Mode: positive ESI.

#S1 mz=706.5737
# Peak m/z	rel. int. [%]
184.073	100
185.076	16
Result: Ion C39H81NO7P+, likely [M+H]+ of C39H80NO7P; structure open. Class: Glycerophospholipids. Eluted at 13.7 min.
Peaks: m/z 184.073 C5H15NO4P+

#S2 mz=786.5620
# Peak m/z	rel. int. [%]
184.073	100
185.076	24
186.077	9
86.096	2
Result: Best ion formula, uncertain: C43H81NO9P+. Eluted at 13.9 min.
Peaks: m/z 184.073 C5H15NO4P+

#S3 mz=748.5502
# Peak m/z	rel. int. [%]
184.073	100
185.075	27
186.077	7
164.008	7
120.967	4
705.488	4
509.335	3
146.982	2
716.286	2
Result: Probably PC 32:1;O, C40H78NO9P, as [M+H]+. Eluted at 13.9 min.
Peaks: m/z 184.073 C5H15NO4P+; m/z 120.967 C2H2O4P+

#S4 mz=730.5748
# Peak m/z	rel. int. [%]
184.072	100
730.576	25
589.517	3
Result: Best ion formula, uncertain: C41H81NO7P+. Eluted at 14.0 min.
Peaks: m/z 730.576 C41H81NO7P+ (precursor); m/z 184.072 C5H15NO4P+

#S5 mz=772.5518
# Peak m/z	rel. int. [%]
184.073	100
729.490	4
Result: A weak lead: PC 34:3;O, C42H78NO9P, [M+H]+. Eluted at 14.0 min.
Peaks: m/z 184.073 C5H15NO4P+

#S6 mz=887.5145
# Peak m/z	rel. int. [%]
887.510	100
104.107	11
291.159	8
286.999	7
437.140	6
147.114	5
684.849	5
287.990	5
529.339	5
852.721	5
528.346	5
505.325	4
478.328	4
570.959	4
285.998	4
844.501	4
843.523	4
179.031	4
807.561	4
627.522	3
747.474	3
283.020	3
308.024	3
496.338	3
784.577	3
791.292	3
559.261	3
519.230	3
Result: Mass differences fit CO2 to 843.523. By mass alone: 104.107 C5H14NO+. Commonly read as 104.107 (choline), though other structures fit. No formula scored well. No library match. Eluted at 14.0 min.

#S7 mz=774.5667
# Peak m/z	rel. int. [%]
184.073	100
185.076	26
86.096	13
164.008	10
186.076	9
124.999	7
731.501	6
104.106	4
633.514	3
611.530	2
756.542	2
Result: Ion C42H81NO9P+, likely [M+H]+ of C42H80NO9P; structure open. Class: Glycerophospholipids. Eluted at 14.0 min.
Peaks: m/z 184.073 C5H15NO4P+; m/z 124.999 C2H6O4P+; m/z 104.106 C5H14NO+; m/z 86.096 C5H12N+

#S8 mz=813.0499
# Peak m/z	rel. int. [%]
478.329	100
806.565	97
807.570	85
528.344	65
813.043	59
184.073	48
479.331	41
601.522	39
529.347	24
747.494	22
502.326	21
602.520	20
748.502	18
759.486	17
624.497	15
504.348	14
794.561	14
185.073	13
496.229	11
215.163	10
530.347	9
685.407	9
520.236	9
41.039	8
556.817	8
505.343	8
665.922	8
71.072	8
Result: By mass alone: 41.039 C3H5+. No formula scored well. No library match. Eluted at 14.1 min.

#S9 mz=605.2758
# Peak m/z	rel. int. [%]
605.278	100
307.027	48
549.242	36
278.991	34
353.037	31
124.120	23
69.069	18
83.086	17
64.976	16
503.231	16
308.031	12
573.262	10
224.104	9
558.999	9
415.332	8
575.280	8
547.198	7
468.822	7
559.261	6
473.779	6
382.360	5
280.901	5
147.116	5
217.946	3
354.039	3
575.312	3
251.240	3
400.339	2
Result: By mass alone: 83.086 C6H11+, 69.069 C5H9+. No formula scored well. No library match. Eluted at 14.2 min.

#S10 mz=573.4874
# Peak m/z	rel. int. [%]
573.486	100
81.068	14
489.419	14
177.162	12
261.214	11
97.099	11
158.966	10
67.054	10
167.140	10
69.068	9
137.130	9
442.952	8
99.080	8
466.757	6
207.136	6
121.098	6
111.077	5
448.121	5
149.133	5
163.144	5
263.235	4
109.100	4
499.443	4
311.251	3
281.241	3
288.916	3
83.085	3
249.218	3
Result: By mass alone: 149.133 C11H17+, 83.085 C6H11+, 67.054 C5H7+. No formula scored well. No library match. Eluted at 14.3 min.

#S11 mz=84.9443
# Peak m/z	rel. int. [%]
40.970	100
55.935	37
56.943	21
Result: Likely inorganic or metal-containing ion. Eluted at 14.4 min.

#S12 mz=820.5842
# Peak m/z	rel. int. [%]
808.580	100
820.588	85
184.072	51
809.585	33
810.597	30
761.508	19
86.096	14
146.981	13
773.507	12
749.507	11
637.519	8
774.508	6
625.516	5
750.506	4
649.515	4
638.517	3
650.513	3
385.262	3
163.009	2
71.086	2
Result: Best ion formula, uncertain: C47H83NO8P+. Eluted at 14.4 min.
Peaks: m/z 820.588 C47H83NO8P+ (precursor); m/z 761.508 C44H74O8P+ loss of C3H9N; m/z 749.507 C43H74O8P+ loss of C4H9N; m/z 184.072 C5H15NO4P+; m/z 86.096 C5H12N+

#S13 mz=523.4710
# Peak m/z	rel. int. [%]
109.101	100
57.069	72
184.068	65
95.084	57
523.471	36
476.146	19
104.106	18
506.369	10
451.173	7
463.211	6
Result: Best ion formula, uncertain: C33H63O4+. Eluted at 14.5 min.
Peaks: m/z 523.471 C33H63O4+ (precursor); m/z 109.101 C8H13+; m/z 95.084 C7H11+; m/z 57.069 C4H9+

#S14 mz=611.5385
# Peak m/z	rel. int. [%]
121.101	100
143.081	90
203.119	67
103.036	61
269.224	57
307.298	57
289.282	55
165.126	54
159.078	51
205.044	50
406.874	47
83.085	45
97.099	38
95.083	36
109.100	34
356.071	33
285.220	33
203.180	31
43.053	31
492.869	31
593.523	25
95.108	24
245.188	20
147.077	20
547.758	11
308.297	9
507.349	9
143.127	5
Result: By mass alone: 121.101 C9H13+, 83.085 C6H11+, 43.053 C3H7+. No formula scored well. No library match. Eluted at 14.5 min.

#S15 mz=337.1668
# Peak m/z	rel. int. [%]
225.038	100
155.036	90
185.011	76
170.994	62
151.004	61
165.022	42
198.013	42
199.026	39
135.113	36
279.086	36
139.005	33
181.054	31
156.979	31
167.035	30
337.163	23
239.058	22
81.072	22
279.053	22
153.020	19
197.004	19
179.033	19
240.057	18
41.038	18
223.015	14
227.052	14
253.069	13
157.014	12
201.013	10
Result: By mass alone: 41.038 C3H5+. No formula scored well. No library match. Eluted at 14.6 min.

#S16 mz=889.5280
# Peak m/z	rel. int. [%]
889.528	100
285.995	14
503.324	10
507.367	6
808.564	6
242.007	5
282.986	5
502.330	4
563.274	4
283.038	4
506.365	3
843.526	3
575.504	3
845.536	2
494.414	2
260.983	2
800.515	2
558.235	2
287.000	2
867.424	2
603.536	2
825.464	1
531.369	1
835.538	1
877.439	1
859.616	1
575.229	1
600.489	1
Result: Mass differences fit CO2 to 845.536, CH2O2 to 843.526. No formula scored well. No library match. Eluted at 14.6 min.

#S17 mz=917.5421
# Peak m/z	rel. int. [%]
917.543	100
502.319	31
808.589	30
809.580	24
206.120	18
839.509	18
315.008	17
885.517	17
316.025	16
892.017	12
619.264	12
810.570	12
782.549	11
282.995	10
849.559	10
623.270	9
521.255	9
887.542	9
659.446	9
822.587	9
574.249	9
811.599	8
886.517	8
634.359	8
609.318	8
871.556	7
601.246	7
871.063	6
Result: Mass differences fit CH4O to 885.517. No formula scored well. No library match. Eluted at 14.6 min.

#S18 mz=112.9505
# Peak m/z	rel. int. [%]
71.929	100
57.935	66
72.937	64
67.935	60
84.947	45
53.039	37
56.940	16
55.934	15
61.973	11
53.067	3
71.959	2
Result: Likely inorganic or metal-containing ion. Eluted at 14.8 min.

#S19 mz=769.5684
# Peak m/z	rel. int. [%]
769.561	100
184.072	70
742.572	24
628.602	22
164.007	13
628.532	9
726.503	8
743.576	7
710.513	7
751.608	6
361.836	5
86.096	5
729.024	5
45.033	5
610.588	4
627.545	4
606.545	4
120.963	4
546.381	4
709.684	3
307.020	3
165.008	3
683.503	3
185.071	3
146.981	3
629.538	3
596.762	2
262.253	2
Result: By mass alone: 86.096 C5H12N+, 45.033 C2H5O+. No formula scored well. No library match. Eluted at 14.8 min.

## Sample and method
Species: Homo sapiens
Instrument: 6545 Q-TOF LC/MS
Dose: 5 uL injection
Method: reversed-phase LC
Title: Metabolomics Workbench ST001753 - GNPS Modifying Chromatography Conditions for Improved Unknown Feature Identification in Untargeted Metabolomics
